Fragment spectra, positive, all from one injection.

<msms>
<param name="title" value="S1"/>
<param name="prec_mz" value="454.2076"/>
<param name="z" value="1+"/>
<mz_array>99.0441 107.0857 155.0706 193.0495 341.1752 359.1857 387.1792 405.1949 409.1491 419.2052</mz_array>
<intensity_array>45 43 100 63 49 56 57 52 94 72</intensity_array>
<assignment>"C5H7O2+" "C8H11+" "C8H11O3+" "C10H9O4+" "C21H25O4+" "C21H27O5+" "" "" "C20H25O9+" ""</assignment>
</msms>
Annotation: Ion formula probably C22H32NO9+. Elutes at 526 s.

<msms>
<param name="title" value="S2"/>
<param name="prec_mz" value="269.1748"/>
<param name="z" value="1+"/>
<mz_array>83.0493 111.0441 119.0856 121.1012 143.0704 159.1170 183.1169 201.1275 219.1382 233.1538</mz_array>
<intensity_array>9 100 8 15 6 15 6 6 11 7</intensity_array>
<assignment>"C5H7O+" "C6H7O2+" "C9H11+" "C9H13+" "C7H11O3+" "C12H15+" "C14H15+" "C14H17O+" "C14H19O2+" "C15H21O2+"</assignment>
</msms>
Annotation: Ion C15H25O4+, likely [M+H]+ of C15H24O4; structure open. Elutes at 527 s.

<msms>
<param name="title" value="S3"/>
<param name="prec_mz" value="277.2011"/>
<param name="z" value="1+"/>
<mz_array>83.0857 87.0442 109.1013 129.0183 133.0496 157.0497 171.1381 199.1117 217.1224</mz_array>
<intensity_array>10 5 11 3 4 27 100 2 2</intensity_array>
<assignment>"C6H11+" "C4H7O2+" "C8H13+" "" "C5H9O4+" "" "C10H19O2+" "" ""</assignment>
</msms>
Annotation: Ion C14H29O5+, likely [M+H]+ of C14H28O5; structure open. This scan alone may not settle the call. Elutes at 527 s.

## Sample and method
Source given for the study: environmental samples
MS platform: Q Exactive
Study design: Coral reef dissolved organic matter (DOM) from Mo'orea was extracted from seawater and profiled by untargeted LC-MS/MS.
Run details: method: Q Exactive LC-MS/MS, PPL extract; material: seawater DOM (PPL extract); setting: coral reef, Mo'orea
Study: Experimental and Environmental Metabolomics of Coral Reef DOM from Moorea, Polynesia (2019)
